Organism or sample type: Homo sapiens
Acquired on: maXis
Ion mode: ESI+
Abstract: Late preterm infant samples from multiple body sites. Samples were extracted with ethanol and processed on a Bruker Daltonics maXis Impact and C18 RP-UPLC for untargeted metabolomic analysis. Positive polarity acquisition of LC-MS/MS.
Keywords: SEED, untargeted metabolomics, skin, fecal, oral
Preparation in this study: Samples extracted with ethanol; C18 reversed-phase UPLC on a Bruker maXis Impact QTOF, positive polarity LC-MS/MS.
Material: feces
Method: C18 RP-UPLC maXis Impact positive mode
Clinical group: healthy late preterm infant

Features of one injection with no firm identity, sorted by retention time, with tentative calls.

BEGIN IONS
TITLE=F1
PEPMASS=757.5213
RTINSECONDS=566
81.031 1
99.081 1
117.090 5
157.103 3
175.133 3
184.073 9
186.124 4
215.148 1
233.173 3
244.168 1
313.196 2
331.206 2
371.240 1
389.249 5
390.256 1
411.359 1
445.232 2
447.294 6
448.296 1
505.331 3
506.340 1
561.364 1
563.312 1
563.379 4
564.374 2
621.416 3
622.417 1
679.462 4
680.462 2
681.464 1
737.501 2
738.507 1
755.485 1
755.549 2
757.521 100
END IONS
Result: Tentative composition C42H75N2NaO6P+. This ion alone may not settle the call. (p = 0.82).
Peak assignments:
757.521 = C42H75N2NaO6P+ precursor
564.374 = C30H56NNaO5P+
561.364 = C31H55NaO5P+
186.124 = C11H17NNa+
175.133 = C9H19O3+
117.090 = C6H13O2+
99.081 = C6H11O+

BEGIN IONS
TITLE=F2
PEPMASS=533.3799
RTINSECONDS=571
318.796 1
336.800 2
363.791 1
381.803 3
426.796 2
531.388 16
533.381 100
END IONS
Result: Tentative composition C30H54NaO6+. This ion alone may not settle the call.

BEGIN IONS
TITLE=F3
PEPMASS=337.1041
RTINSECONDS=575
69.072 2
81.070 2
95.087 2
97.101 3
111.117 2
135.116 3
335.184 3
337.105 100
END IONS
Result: Tentative composition C18H18NaO5+. (p = 0.62).
Peak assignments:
337.105 = C18H18NaO5+ precursor
97.101 = C7H13+
95.087 = C7H11+
81.070 = C6H9+
